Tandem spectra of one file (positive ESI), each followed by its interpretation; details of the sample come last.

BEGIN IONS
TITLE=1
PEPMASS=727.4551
81.041 8
95.057 6
105.042 7
133.061 17
133.078 7
140.991 11
149.109 10
159.098 8
161.110 6
163.088 6
177.093 7
269.211 9 C16H29O3+
274.240 13
276.252 6
277.202 12 C14H29O5+
287.225 7
337.264 9
415.210 8 C17H36O9P+
425.223 12
459.223 8
491.365 8
546.492 7
571.472 8 C35H64NaO4+
589.486 22
599.500 15
611.465 22
612.469 7
613.479 11
614.490 6
629.473 100 C37H66NaO6+ loss of H3PO4
630.480 42 C37H67NaO6+•
631.489 15 C37H68NaO6+ loss of HO4P
632.484 7
724.511 7
725.508 17
727.454 66 precursor
END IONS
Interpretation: Best ion formula, uncertain: C37H69NaO10P+. Likely class: Glycerophospholipids. Eluted at 6.8 min.

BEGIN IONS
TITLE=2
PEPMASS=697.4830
93.040 5
95.056 11
109.074 10
121.075 7
123.091 5
133.078 5
137.106 7
147.094 6
149.108 5
154.988 8 C6H4O3P+
161.112 7
163.126 7
173.000 8 C6H6O4P+
175.128 5
243.199 8
245.208 5
261.202 6
263.220 11
317.236 8
337.265 21
397.339 5
523.443 10
541.464 11 C36H61O3+
542.454 5
575.504 5 C37H67O4+
596.483 5
597.489 100 C39H65O4+ loss of H5O4P
598.486 37
599.504 86 C39H67O4+ loss of H3PO4
600.505 39
601.513 10
603.524 6
694.458 7
694.538 11
695.468 26
697.485 6 precursor
END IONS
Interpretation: C39H70O8P+; most likely C39H69O8P as [M+H]+. No structure assigned. Likely class: Glycerophospholipids. Eluted at 6.9 min.

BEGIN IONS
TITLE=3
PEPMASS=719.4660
95.056 8
109.074 11
120.940 19
123.090 8
133.079 8
135.093 8
147.096 11
175.128 8
262.238 17
263.222 17 C14H31O4+
269.212 8 C16H29O3+
272.240 11
276.258 18
277.262 12
278.263 8
313.255 9
337.264 9
457.226 8
507.400 28 C29H56NaO5+
508.401 9
517.484 8 C31H65O5+
518.485 9
536.493 13
575.503 100
576.505 58
577.507 14
589.481 13
599.502 63 C37H68NaO4+
600.504 18
601.512 23
621.486 97 C39H66NaO4+ loss of H3PO4
622.490 57 C39H67NaO4+•
623.504 15 C39H68NaO4+ loss of HO4P
717.494 10
717.540 10
719.465 49 precursor
END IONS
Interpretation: Probably PA 36:4, C39H69O8P, as [M+Na]+. A better scan would help confirm this. Eluted at 6.9 min.

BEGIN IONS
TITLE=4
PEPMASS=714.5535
81.039 5
95.057 8
96.053 5
133.074 5
135.092 5
147.093 6
149.108 5
233.210 5
245.211 18 C14H29O3+
258.228 11
259.227 14 C15H31O3+
262.238 100 C14H32NO3+
263.240 17
272.243 15
276.255 74
277.256 20
280.250 9
294.266 10
337.263 9
354.291 11 C25H38O+•
368.306 13 C26H40O+•
504.472 6
516.473 37
517.476 16
518.490 13
534.487 22 C34H64NO3+
535.489 12 C38H63O+
575.501 27 C37H67O4+
576.506 10
599.505 19 C39H67O4+
600.507 7
613.482 9 C39H65O5+
614.486 7
621.486 10
696.544 12 C40H74NO8+ loss of H2O
697.543 6
END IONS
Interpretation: A weak lead: HexCer 34:2;O3, C40H75NO9, [M+H]+. Eluted at 6.9 min.

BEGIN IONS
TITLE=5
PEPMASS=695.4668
93.041 3
95.057 5
107.060 3
109.074 4
119.059 3
123.090 3
145.077 4
147.092 4
149.107 5
154.988 6
159.094 3
161.110 5
163.125 5
173.000 3
173.112 4
175.127 3
233.209 4
243.195 5 C14H27O3+
261.206 10 C14H29O4+
262.238 8
263.222 6 C14H31O4+
276.256 4
317.236 9
337.261 7
523.445 11
524.449 6
541.459 9 C36H61O3+
542.461 5
597.488 100 C39H65O4+ loss of H3PO4
598.490 49
599.499 36
600.505 13
692.536 3
693.469 5
693.534 3
695.468 22 precursor
END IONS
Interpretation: Best ion formula, uncertain: C39H68O8P+. Eluted at 6.9 min.

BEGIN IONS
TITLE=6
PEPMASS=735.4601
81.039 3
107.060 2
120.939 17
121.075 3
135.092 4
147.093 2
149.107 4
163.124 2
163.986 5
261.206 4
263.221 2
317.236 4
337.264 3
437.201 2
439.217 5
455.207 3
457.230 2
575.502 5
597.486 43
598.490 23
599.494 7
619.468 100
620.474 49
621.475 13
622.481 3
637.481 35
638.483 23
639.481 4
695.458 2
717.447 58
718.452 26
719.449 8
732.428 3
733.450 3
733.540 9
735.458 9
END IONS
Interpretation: Best ion formula, uncertain: C39H69NaO9P+. A better scan would help confirm this. Eluted at 6.9 min.

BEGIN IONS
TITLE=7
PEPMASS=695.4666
81.038 2
95.057 4
109.074 3
121.076 3
131.061 2
133.076 3
135.092 5
145.078 2
147.095 3
149.109 3
154.987 4
159.095 3
161.109 2
163.125 2
172.999 2
173.111 2
189.145 2
243.196 4
245.209 3
261.205 9 C14H29O4+
263.223 5 C14H31O4+
317.234 5
335.249 2
337.263 8
505.437 3
523.448 11
524.452 5
541.458 9
542.463 5
579.473 2
597.487 100 C39H65O4+ loss of H3PO4
598.490 48
599.498 17
600.500 5
678.463 2
695.468 18 precursor
END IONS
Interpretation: Best ion formula, uncertain: C39H68O8P+. Eluted at 6.9 min.

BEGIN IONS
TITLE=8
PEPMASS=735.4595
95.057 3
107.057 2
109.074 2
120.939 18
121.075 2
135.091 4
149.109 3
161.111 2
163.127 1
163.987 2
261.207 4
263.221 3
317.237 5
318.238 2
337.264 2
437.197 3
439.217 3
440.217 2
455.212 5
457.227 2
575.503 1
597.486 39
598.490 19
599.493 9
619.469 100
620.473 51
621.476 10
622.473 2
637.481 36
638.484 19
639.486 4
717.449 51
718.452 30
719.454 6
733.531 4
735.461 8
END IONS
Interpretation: Best ion formula, uncertain: C39H69NaO9P+. A better scan would help confirm this. Eluted at 6.9 min.

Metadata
Species: Phylloporus arenicola
MS platform: impact HD
Setting: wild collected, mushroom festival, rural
Extract: methanol
Material: mushroom fruiting body tissue
Project: Mount Pisgah Mushrooms 2019 Samples
